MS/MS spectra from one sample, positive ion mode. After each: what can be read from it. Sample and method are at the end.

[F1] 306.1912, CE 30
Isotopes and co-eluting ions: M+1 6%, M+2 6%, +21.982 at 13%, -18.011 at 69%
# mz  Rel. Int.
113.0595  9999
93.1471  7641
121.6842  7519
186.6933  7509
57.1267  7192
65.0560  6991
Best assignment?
Tentative composition C14H28NO6+. A better scan would help confirm this. Much of the strong signal is not assigned to this ion. RT 15.2 min.

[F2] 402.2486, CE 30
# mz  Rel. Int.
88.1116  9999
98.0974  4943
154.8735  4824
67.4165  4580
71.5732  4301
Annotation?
Tentative composition C20H36NO7+. Another ion of the same compound would help confirm this. The spectrum may be mixed. RT 15.2 min.

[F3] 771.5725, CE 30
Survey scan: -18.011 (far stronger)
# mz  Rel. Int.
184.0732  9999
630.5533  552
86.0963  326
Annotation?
Ion formula C43H81NO8P+; adduct and structure open. What was isolated is the M+1 isotope of that ion. RT 15.2 min.

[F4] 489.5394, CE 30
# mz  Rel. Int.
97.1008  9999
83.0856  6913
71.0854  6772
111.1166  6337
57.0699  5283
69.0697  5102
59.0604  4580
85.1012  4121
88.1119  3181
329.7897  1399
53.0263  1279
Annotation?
Small ions: 111.1166 C8H15+, 97.1008 C7H13+, 88.1119 C5H14N+, 85.1012 C6H13+, 83.0856 C6H11+, 71.0854 C5H11+, 69.0697 C5H9+, 59.0604 C2H7N2+, 57.0699 C4H9+. The spectrum may be mixed. RT 15.2 min.

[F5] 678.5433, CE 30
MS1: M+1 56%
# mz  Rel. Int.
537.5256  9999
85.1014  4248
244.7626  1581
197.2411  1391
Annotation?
Tentative composition C37H77NO7P+. RT 15.2 min.

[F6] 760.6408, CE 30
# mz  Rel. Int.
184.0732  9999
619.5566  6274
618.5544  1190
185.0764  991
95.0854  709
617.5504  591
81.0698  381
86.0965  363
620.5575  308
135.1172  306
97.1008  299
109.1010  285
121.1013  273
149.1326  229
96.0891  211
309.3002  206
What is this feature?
[M+H]+ of SM 38:1;O2, C43H87N2O6P. What was isolated is the M+1 isotope of that ion. The spectrum may be mixed. RT 15.2 min.

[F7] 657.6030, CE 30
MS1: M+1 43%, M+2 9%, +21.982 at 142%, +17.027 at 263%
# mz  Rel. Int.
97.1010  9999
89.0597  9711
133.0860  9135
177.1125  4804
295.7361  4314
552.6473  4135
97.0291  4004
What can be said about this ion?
Tentative composition C40H81O6+. RT 15.2 min.
Ranked candidates for C40H80O6 [M+H]+: CCCCCCCCCCCCOCCOCCOCCOCCCC(=O)OCCCCCCCCCCCCCCCC(C)C, p=10%; CCCCCCCCCCCCCCCCOCCOCCOCCOCCOC(=O)CCCCCCCCCCCCCCC, p=4%; other, p=86%
Peak formulas, by exact mass: 97.0291: C5H5O2+; 97.1010: C7H13+

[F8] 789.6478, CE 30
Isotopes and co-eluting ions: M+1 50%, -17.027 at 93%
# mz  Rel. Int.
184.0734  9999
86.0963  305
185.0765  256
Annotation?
Tentative composition C44H90N2O7P+. RT 15.2 min.
Peak formulas, by exact mass: 184.0734: C5H15NO4P+

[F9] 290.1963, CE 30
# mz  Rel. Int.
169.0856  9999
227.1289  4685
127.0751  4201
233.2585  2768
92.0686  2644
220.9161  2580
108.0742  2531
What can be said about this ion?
Tentative composition C14H28NO5+. A better scan would help confirm this. Much of the strong signal is not assigned to this ion. The spectrum may be mixed. RT 15.2 min.

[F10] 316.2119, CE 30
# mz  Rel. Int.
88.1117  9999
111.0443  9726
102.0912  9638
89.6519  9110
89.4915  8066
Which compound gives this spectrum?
Ion formula C16H30NO5+; adduct and structure open. The spectrum may be mixed. RT 15.2 min.
Peak formulas, by exact mass: 88.1117: C5H14N+; 102.0912: C5H12NO+; 111.0443: C6H7O2+

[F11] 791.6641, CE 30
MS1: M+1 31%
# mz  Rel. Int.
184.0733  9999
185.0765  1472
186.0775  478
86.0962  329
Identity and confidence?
Tentative composition C44H92N2O7P+. RT 15.2 min.
Peak formulas, by exact mass: 184.0733: C5H15NO4P+

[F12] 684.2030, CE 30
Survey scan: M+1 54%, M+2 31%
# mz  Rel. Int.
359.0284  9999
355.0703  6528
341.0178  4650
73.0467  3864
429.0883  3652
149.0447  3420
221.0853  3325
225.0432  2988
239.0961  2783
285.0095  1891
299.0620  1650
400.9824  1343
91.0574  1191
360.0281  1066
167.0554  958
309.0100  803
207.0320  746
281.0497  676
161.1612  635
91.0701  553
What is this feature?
Likely siloxane background ion. RT 15.3 min.

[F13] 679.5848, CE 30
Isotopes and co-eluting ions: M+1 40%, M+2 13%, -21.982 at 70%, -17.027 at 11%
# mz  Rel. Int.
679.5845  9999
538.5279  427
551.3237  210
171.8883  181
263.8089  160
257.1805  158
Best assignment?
Tentative composition C40H80NaO6+. Another ion of the same compound would help confirm this. RT 15.2 min.

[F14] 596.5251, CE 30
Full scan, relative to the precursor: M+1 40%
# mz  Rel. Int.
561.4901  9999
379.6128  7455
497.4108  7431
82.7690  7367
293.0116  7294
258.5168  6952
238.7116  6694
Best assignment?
Ion formula C36H70NO5+; adduct and structure open. A better scan would help confirm this. Much of the strong signal is not assigned to this ion. RT 15.2 min.

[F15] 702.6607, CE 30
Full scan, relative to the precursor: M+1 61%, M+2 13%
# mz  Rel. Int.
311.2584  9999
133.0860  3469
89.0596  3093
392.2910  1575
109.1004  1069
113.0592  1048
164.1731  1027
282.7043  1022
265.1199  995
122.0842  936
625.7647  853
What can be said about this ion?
Small ions: 133.0860 C6H13O3+, 113.0592 C6H9O2+, 89.0596 C4H9O2+. Possible markers: 133.0860 (polyethylene glycol unit), 89.0596 (polyethylene glycol unit). RT 15.2 min.

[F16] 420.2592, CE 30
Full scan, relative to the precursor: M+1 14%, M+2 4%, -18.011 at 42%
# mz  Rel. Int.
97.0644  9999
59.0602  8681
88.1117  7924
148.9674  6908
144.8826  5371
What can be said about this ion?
Tentative composition C20H38NO8+. A better scan would help confirm this. Much of the strong signal is not assigned to this ion. RT 15.2 min.

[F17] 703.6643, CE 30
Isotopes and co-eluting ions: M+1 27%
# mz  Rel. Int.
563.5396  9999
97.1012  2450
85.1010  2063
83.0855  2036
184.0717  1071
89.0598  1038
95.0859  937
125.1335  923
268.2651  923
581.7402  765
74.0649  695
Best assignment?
Small ions: 97.1012 C7H13+, 89.0598 C4H9O2+, 85.1010 C6H13+, 83.0855 C6H11+. RT 15.2 min.

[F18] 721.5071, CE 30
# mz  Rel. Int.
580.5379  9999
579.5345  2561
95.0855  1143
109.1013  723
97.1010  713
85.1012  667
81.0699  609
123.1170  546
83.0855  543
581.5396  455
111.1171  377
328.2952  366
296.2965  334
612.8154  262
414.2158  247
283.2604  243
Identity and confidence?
Small ions: 123.1170 C9H15+, 109.1013 C8H13+, 97.1010 C7H13+, 95.0855 C7H11+, 85.1012 C6H13+, 83.0855 C6H11+, 81.0699 C6H9+. The spectrum may be mixed. RT 15.2 min.

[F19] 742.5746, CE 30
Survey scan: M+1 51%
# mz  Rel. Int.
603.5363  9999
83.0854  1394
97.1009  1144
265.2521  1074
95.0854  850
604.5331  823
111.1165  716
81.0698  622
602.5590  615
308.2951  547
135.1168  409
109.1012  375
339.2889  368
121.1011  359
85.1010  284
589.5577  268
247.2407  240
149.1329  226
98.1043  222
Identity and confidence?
Tentative composition C42H81NO7P+. RT 15.2 min.

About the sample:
Organism: Caenorhabditis elegans
Mass spectrometer: Thermo Orbitrap ID-X Tribrid
Genotype: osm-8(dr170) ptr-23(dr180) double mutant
Time: day 1 adult
Medium: NGM plates with OP50, 51 mM NaCl
Method: positive mode lipidomics, C18
Material: whole worms (day 1 adults)
Sample metadata: sample source: C.Elegans tissue
Project: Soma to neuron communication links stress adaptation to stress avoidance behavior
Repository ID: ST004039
